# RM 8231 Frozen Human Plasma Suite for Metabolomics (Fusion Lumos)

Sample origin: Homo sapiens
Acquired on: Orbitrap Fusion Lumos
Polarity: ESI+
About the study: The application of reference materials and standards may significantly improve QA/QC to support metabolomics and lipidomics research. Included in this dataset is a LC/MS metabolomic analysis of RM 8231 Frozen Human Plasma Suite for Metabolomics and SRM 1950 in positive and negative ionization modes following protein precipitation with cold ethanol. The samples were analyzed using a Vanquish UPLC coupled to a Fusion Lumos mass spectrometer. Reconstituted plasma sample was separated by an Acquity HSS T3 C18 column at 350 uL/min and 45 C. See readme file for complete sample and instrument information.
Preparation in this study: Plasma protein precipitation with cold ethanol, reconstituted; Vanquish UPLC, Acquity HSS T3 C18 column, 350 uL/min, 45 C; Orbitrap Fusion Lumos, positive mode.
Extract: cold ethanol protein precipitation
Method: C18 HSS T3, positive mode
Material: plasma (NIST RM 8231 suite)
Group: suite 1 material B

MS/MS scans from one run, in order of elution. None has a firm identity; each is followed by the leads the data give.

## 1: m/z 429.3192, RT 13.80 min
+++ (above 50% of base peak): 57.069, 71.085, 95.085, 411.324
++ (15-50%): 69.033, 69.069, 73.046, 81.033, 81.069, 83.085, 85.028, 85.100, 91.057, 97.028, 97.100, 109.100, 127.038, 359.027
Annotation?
Best ion formula, uncertain: C24H45O6+.
Assigned peaks: 57.069 = C4H9+ | 69.033 = C4H5O+ | 69.069 = C5H9+ | 71.085 = C5H11+ | 81.033 = C5H5O+ | 81.069 = C6H9+ | 83.085 = C6H11+ | 85.028 = C4H5O2+ | 85.100 = C6H13+ | 95.085 = C7H11+ | 97.028 = C5H5O2+ | 97.100 = C7H13+ | 109.100 = C8H13+ | 127.038 = C6H7O3+
Possible structures (probability): Stearolac, CCCCCCCCCCCCCCCCCC(=O)OC(C)C(=O)OC(C)C(=O)O as [M+H]+: 11% | CCCCCCCCCCCCCCCCCC(=O)OCC1OC(O)C(O)C(O)C1O as [M+H-H2O]+: 5% | other: 84%

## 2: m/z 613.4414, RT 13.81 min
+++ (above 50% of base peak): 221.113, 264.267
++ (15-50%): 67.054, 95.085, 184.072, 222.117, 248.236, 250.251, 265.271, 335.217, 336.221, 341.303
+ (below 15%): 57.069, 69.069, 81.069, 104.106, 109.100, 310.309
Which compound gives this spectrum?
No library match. No confident formula. Small ions: 109.100 C8H13+, 104.106 C5H14NO+, 95.085 C7H11+, 81.069 C6H9+, 69.069 C5H9+, 67.054 C5H7+, 57.069 C4H9+.

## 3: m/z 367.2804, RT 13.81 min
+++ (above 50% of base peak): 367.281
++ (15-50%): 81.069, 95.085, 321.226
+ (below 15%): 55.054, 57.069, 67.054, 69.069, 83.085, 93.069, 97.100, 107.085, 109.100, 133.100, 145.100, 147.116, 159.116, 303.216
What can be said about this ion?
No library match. No confident formula. Small ions: 159.116 C12H15+, 147.116 C11H15+, 145.100 C11H13+, 133.100 C10H13+, 109.100 C8H13+, 107.085 C8H11+, 97.100 C7H13+, 95.085 C7H11+, 93.069 C7H9+, 83.085 C6H11+, 81.069 C6H9+, 69.069 C5H9+, 67.054 C5H7+, 57.069 C4H9+, 55.054 C4H7+.

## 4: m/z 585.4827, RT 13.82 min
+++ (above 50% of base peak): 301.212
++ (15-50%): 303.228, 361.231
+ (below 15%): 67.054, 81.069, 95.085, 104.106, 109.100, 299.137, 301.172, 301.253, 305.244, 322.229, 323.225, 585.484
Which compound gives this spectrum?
Tentatively 11-[(9Z,12Z)-octadeca-9,12-dienoyl]oxyoctadecanoic acid, CCCCCC=CCC=CCCCCCCCC(=O)OC(CCCCCCC)CCCCCCCCCC(=O)O or a related isomer (C36H66O4, [M+Na]+). Class: Fatty Acyls. A better scan would help confirm this.
Assigned peaks: 81.069 = C6H9+ | 95.085 = C7H11+ | 301.212 = C18H30NaO2+ | 303.228 = C18H32NaO2+ | 361.231 = C20H34NaO4+ | 585.484 = C36H66NaO4+ (precursor)
Possible structures for C36H66O4 [M+Na]+ (probability): FAHFA 36:2, CCCCCCCCC=CCCCCCCCC(=O)OC(C=CCCCCCCCC)CCCCCCC(=O)O: 8% | 12-[(9Z,12Z)-octadeca-9,12-dienoyl]oxyoctadecanoic acid, CCCCCC=CCC=CCCCCCCCC(=O)OC(CCCCCC)CCCCCCCCCCC(=O)O: 8% | 10-[(9Z,12Z)-octadeca-9,12-dienoyl]oxyoctadecanoic acid, CCCCCC=CCC=CCCCCCCCC(=O)OC(CCCCCCCC)CCCCCCCCC(=O)O: 5% | [(Z)-octadec-9-enoyl] (Z)-octadec-9-eneperoxoate, CCCCCCCCC=CCCCCCCCC(=O)OOC(=O)CCCCCCCC=CCCCCCCCC: 4% | 11-[(9Z,12Z)-octadeca-9,12-dienoyl]oxyoctadecanoic acid, CCCCCC=CCC=CCCCCCCCC(=O)OC(CCCCCCC)CCCCCCCCCC(=O)O: 3% | other: 72%

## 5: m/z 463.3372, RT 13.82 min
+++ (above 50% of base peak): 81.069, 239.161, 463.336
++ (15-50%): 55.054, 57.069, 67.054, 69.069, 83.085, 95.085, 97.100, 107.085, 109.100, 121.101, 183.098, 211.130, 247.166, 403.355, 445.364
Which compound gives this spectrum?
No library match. No confident formula. Small ions: 121.101 C9H13+, 109.100 C8H13+, 107.085 C8H11+, 97.100 C7H13+, 95.085 C7H11+, 83.085 C6H11+, 81.069 C6H9+, 69.069 C5H9+, 67.054 C5H7+, 57.069 C4H9+, 55.054 C4H7+.

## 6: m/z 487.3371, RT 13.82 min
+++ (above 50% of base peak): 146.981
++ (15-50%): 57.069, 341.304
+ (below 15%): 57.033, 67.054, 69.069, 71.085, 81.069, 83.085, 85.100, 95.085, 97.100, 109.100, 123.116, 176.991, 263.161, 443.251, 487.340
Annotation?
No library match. No confident formula. Small ions: 95.085 C7H11+, 85.100 C6H13+, 81.069 C6H9+, 71.085 C5H11+, 57.069 C4H9+.

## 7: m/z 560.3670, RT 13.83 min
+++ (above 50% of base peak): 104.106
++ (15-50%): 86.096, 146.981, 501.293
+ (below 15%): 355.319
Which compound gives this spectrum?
Tentatively the lipid LPC 19:0 (C27H56NO7P, [M+Na]+).
Assigned peaks: 86.096 = C5H12N+ | 104.106 = C5H14NO+ | 146.981 = C2H5NaO4P+

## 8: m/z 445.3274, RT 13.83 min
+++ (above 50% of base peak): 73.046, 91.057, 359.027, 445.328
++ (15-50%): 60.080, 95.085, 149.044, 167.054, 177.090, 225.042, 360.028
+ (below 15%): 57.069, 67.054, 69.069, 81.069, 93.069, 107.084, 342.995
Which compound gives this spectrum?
Likely siloxane background ion.

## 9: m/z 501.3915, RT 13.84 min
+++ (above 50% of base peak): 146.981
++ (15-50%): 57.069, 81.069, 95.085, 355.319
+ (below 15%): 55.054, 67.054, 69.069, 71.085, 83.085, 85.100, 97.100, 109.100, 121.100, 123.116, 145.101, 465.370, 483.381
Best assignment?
Best ion formula, uncertain: C32H53O4+. A better scan would help confirm this.

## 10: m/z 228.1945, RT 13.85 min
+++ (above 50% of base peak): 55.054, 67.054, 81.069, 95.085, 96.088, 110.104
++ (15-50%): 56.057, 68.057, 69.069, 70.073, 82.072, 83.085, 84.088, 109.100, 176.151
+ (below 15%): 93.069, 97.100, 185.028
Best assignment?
Best ion formula, uncertain: C13H26NO2+.
Assigned peaks: 55.054 = C4H7+ | 67.054 = C5H7+ | 69.069 = C5H9+ | 81.069 = C6H9+ | 83.085 = C6H11+ | 93.069 = C7H9+ | 95.085 = C7H11+ | 97.100 = C7H13+ | 109.100 = C8H13+

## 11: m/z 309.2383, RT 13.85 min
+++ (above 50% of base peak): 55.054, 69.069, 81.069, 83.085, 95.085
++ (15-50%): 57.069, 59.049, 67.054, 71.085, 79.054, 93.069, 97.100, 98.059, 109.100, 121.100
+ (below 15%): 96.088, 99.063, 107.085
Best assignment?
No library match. No confident formula. Small ions: 109.100 C8H13+, 107.085 C8H11+, 98.059 C5H8NO+, 97.100 C7H13+, 95.085 C7H11+, 93.069 C7H9+, 83.085 C6H11+, 81.069 C6H9+, 79.054 C6H7+, 71.085 C5H11+, 69.069 C5H9+, 67.054 C5H7+, 59.049 C3H7O+, 57.069 C4H9+, 55.054 C4H7+.

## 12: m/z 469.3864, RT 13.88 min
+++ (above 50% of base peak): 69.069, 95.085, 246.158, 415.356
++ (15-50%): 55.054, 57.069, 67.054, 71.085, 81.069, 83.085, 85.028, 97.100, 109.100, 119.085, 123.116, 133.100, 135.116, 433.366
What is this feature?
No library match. No confident formula. Small ions: 135.116 C10H15+, 133.100 C10H13+, 123.116 C9H15+, 119.085 C9H11+, 109.100 C8H13+, 97.100 C7H13+, 95.085 C7H11+, 85.028 C4H5O2+, 83.085 C6H11+, 81.069 C6H9+, 71.085 C5H11+, 69.069 C5H9+, 67.054 C5H7+, 57.069 C4H9+, 55.054 C4H7+.

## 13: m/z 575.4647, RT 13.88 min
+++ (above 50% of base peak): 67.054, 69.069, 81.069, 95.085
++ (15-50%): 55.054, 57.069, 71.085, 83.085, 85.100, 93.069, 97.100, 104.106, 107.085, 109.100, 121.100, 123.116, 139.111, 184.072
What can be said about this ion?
Best ion formula, uncertain: C36H63O5+.
Assigned peaks: 55.054 = C4H7+ | 57.069 = C4H9+ | 67.054 = C5H7+ | 69.069 = C5H9+ | 71.085 = C5H11+ | 81.069 = C6H9+ | 83.085 = C6H11+ | 85.100 = C6H13+ | 93.069 = C7H9+ | 95.085 = C7H11+ | 97.100 = C7H13+ | 107.085 = C8H11+ | 109.100 = C8H13+ | 121.100 = C9H13+ | 123.116 = C9H15+ | 139.111 = C9H15O+ | 184.072 = C9H12O4+•

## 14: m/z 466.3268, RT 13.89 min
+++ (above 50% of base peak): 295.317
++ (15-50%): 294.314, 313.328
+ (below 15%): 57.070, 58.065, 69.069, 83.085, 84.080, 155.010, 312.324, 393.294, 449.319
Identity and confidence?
Best ion formula, uncertain: C23H49NO6P+. Some main peaks are unassigned, so the spectrum may be mixed.

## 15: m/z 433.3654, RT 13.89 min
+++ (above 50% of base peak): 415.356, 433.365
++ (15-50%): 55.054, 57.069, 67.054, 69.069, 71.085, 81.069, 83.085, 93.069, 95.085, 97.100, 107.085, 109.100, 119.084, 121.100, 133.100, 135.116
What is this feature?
Ion formula C28H49O3+; adduct and structure open.
Assigned peaks: 55.054 = C4H7+ | 57.069 = C4H9+ | 67.054 = C5H7+ | 69.069 = C5H9+ | 71.085 = C5H11+ | 81.069 = C6H9+ | 83.085 = C6H11+ | 93.069 = C7H9+ | 95.085 = C7H11+ | 97.100 = C7H13+ | 107.085 = C8H11+ | 109.100 = C8H13+ | 119.084 = C9H11+ | 121.100 = C9H13+ | 133.100 = C10H13+ | 135.116 = C10H15+ | 433.365 = C28H49O3+ (precursor)
